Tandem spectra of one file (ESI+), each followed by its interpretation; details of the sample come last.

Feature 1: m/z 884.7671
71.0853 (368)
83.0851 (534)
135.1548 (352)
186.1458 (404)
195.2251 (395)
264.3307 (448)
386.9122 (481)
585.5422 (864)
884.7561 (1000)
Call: Tentative composition C56H102NO6+. A better scan would help confirm this. RT = 1036 s

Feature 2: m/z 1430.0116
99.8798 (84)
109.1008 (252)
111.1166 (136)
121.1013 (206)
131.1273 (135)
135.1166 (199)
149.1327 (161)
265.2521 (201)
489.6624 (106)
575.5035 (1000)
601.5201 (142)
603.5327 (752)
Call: Ion formula C79H147O17P2+; adduct and structure open. Much of the strong signal is not assigned to this ion. RT = 1034 s

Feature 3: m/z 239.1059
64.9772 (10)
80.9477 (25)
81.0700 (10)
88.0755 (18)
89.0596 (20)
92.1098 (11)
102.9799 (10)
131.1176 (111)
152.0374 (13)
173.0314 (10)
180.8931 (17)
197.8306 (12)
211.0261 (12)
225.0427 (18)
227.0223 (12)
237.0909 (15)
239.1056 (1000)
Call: Best structure, with high confidence: 4-(2-Hydroxyethyl)-1-piperazineethanesulfonic acid, O=S(=O)(O)CCN1CCN(CCO)CC1 (C8H18N2O4S, [M+H]+). Class: Diazinanes. A better scan would help confirm this. Confidence 0.91. RT = 1047 s.
Annotated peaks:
m/z 81.0700 C6H9+
m/z 88.0755 C4H10NO+
m/z 89.0596 C4H9O2+
m/z 131.1176 C6H15N2O+ (piece *N1CCN(CCO)CC1)
m/z 152.0374 C4H10NO3S+ (loss of C4H9NO)
m/z 239.1056 C8H19N2O4S+ precursor
Ranked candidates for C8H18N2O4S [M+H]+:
4-(2-Hydroxyethyl)-1-piperazineethanesulfonic acid, O=S(=O)(O)CCN1CCN(CCO)CC1 (0.91)
not listed (0.09)

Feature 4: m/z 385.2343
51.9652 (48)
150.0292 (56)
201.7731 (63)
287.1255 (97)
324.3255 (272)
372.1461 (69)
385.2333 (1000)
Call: Tentative composition C22H34NaO4+. A better scan would help confirm this. RT = 1039 s

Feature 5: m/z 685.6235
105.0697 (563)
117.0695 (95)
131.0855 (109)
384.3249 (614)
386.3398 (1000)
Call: C44H81N2O3+; most likely C44H80N2O3 as [M+H]+. No structure assigned. A better scan would help confirm this. Confidence 0.78. RT = 1043 s.
Annotated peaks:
m/z 105.0697 C8H9+
m/z 117.0695 C9H9+
m/z 131.0855 C10H11+
m/z 384.3249 C26H42NO+
m/z 386.3398 C26H44NO+
Ranked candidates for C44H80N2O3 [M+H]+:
CCCCCCCCCCCCCCCCCC(=O)NCc1cccc(CNC(=O)CCCCCCCCCCC(O)CCCCCC)c1 (0.22)
not listed (0.78)

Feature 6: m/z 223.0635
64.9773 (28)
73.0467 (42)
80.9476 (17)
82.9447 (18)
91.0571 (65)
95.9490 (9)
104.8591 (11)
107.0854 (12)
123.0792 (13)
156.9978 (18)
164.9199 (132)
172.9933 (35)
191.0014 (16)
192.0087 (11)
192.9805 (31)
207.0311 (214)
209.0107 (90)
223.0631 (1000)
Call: Likely siloxane background ion. Confidence 0.95. RT = 1042 s

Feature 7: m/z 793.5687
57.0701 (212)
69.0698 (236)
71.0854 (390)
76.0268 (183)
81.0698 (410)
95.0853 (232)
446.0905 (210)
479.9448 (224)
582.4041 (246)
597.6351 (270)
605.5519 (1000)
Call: Small ions: 95.0853 C7H11+, 81.0698 C6H9+, 71.0854 C5H11+, 69.0698 C5H9+, 57.0701 C4H9+. No confident formula. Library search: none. RT = 1037 s

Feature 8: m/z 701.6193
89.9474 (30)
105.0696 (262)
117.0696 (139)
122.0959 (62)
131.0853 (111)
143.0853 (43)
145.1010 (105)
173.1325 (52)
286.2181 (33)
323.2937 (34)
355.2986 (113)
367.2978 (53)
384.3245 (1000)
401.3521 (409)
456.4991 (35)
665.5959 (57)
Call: Tentative composition C44H81N2O4+. Confidence 0.67. RT = 1036 s.
Annotated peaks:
m/z 105.0696 C8H9+
m/z 117.0696 C9H9+
m/z 122.0959 C8H12N+
m/z 131.0853 C10H11+
m/z 143.0853 C11H11+
m/z 145.1010 C11H13+
m/z 173.1325 C13H17+
m/z 355.2986 C25H39O+
m/z 367.2978 C26H39O+
m/z 384.3245 C26H42NO+
m/z 401.3521 C26H45N2O+
m/z 665.5959 C44H77N2O2+ (loss of 2 H2O)
Ranked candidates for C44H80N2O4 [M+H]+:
CCCCCCC(O)CCCCCCCCCCC(=O)NCc1cccc(CNC(=O)CCCCCCCCCCC(O)CCCCCC)c1 (0.47)
not listed (0.53)

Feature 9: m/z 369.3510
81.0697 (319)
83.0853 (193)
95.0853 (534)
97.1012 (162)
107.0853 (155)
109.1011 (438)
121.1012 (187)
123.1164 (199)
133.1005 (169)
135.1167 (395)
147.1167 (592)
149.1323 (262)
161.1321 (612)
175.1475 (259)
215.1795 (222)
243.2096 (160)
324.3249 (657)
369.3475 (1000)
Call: Small ions: 161.1321 C12H17+, 149.1323 C11H17+, 147.1167 C11H15+, 135.1167 C10H15+, 133.1005 C10H13+, 123.1164 C9H15+, 121.1012 C9H13+, 109.1011 C8H13+, 107.0853 C8H11+, 97.1012 C7H13+, 95.0853 C7H11+, 83.0853 C6H11+, 81.0697 C6H9+. No confident formula. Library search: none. RT = 1033 s

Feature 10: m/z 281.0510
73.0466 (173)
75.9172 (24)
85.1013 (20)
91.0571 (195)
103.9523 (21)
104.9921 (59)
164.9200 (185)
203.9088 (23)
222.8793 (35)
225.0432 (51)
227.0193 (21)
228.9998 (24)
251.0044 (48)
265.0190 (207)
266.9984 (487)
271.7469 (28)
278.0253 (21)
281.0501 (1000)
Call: Likely siloxane background ion. Confidence 0.95. RT = 1048 s

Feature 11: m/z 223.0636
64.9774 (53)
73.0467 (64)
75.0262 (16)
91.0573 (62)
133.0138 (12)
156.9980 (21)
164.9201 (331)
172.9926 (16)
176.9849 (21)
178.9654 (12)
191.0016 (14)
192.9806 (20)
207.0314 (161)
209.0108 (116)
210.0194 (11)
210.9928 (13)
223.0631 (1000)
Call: Likely siloxane background ion. Confidence 0.95. RT = 1049 s

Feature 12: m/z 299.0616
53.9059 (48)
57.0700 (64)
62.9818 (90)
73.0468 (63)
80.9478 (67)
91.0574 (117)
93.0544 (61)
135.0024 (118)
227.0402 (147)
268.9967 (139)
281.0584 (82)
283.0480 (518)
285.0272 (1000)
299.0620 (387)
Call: Small ions: 93.0544 C3H9O3+, 57.0700 C4H9+. No confident formula. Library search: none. RT = 1041 s

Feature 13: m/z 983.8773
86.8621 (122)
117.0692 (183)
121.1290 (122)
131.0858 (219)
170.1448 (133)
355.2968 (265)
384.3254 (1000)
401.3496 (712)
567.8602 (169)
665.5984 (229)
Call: Small ions: 131.0858 C10H11+, 117.0692 C9H9+. No confident formula. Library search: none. RT = 1044 s

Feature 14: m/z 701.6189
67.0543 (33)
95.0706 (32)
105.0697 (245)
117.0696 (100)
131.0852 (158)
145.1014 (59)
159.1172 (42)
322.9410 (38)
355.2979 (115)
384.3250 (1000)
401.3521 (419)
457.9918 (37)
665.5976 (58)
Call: Tentative composition C44H81N2O4+. Confidence 0.67. RT = 1042 s.
Annotated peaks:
m/z 105.0697 C8H9+
m/z 117.0696 C9H9+
m/z 131.0852 C10H11+
m/z 145.1014 C11H13+
m/z 159.1172 C12H15+
m/z 355.2979 C25H39O+
m/z 384.3250 C26H42NO+
m/z 401.3521 C26H45N2O+
m/z 665.5976 C44H77N2O2+ (loss of 2 H2O)
Ranked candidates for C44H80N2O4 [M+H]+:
CCCCCCC(O)CCCCCCCCCCC(=O)NCc1cccc(CNC(=O)CCCCCCCCCCC(O)CCCCCC)c1 (0.47)
not listed (0.53)

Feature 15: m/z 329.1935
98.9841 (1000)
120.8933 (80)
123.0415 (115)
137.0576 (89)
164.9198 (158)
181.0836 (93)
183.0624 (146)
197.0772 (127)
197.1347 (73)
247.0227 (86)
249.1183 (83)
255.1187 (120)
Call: Candidate ion formulas, none certain: C15H30NaO6+ 0.10. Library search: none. The spectrum may be mixed. RT = 1038 s

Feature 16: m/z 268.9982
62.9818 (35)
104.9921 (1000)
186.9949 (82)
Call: Reads as salt cluster ion (C6H9O6Na4+). Confidence 0.97. RT = 1044 s

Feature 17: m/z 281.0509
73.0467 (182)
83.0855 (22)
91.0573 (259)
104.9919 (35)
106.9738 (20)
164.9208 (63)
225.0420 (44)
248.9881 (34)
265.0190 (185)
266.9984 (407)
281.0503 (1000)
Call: Likely siloxane background ion. Confidence 0.95. RT = 1035 s

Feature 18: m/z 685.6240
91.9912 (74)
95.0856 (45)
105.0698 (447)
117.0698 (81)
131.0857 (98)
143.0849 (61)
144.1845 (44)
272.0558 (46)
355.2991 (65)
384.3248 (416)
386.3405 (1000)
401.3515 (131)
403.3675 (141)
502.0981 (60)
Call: Tentative composition C44H81N2O3+. Confidence 0.67. RT = 1037 s.
Annotated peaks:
m/z 95.0856 C7H11+
m/z 105.0698 C8H9+
m/z 117.0698 C9H9+
m/z 131.0857 C10H11+
m/z 143.0849 C11H11+
m/z 355.2991 C25H39O+
m/z 384.3248 C26H42NO+
m/z 386.3405 C26H44NO+
m/z 401.3515 C26H45N2O+
m/z 403.3675 C26H47N2O+
Ranked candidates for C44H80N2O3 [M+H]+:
CCCCCCCCCCCCCCCCCC(=O)NCc1cccc(CNC(=O)CCCCCCCCCCC(O)CCCCCC)c1 (0.15)
CCCCCCCCCCCCCCCCCC(=O)NCc1ccc(CNC(=O)CCCCCCCCCCC(O)CCCCCC)cc1 (in silico) (0.04)
not listed (0.81)

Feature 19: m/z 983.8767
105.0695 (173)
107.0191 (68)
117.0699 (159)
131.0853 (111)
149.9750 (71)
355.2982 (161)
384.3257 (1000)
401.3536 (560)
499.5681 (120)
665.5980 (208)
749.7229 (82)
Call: Small ions: 131.0853 C10H11+, 117.0699 C9H9+, 105.0695 C8H9+. No confident formula. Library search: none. RT = 1037 s

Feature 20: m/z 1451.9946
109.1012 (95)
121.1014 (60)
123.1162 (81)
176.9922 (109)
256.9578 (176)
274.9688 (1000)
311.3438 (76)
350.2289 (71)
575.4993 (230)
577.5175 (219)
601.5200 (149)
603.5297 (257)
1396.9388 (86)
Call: C79H146NaO17P2+; most likely C79H146O17P2 as [M+Na]+. No structure assigned. Confidence 0.74. RT = 1040 s.
Annotated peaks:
m/z 109.1012 C8H13+
m/z 121.1014 C9H13+
m/z 123.1162 C9H15+
m/z 176.9922 C3H7NaO5P+
m/z 256.9578 C3H8NaO8P2+
m/z 274.9688 C3H10NaO9P2+

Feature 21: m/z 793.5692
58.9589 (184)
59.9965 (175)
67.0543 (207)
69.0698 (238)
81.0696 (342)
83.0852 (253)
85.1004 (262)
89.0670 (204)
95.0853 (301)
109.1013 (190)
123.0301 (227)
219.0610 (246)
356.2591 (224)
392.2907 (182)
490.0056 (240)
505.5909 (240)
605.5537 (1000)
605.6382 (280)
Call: Small ions: 109.1013 C8H13+, 95.0853 C7H11+, 85.1004 C6H13+, 83.0852 C6H11+, 81.0696 C6H9+, 69.0698 C5H9+, 67.0543 C5H7+. No confident formula. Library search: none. RT = 1043 s

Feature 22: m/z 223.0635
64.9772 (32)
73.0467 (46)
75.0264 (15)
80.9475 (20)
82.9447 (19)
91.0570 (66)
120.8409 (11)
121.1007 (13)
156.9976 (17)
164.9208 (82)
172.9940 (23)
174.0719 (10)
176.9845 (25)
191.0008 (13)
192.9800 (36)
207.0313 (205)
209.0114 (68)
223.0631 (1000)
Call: Likely siloxane background ion. Confidence 0.95. RT = 1036 s

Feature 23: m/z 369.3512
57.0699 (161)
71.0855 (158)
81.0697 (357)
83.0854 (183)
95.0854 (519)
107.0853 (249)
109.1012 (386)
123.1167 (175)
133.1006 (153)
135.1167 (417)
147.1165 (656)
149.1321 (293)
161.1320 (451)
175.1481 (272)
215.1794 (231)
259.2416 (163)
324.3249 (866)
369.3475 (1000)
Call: Small ions: 161.1320 C12H17+, 149.1321 C11H17+, 147.1165 C11H15+, 135.1167 C10H15+, 133.1006 C10H13+, 123.1167 C9H15+, 109.1012 C8H13+, 107.0853 C8H11+, 95.0854 C7H11+, 83.0854 C6H11+, 81.0697 C6H9+, 71.0855 C5H11+, 57.0699 C4H9+. No confident formula. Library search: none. RT = 1046 s

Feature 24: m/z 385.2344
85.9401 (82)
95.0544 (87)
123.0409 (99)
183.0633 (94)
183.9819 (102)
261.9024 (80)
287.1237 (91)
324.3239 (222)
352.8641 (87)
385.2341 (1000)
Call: Tentative composition C22H34NaO4+. RT = 1045 s

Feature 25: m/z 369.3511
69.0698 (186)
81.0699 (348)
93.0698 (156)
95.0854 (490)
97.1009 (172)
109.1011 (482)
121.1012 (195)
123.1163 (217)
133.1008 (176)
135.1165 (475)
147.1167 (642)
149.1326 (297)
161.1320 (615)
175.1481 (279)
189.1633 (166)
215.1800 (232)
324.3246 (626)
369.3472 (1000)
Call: Small ions: 161.1320 C12H17+, 149.1326 C11H17+, 147.1167 C11H15+, 135.1165 C10H15+, 133.1008 C10H13+, 123.1163 C9H15+, 121.1012 C9H13+, 109.1011 C8H13+, 97.1009 C7H13+, 95.0854 C7H11+, 93.0698 C7H9+, 81.0699 C6H9+, 69.0698 C5H9+. No confident formula. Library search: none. RT = 1040 s

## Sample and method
Sample origin: Homo sapiens
Mass spectrometer: Thermo Q Exactive Orbitrap
Genotype: wild type
Strain: A549
Method: reversed phase C18, positive mode
Treatment: 13C3 serine tracer
Material: lung cancer cells
Time: 24 hours
Dataset: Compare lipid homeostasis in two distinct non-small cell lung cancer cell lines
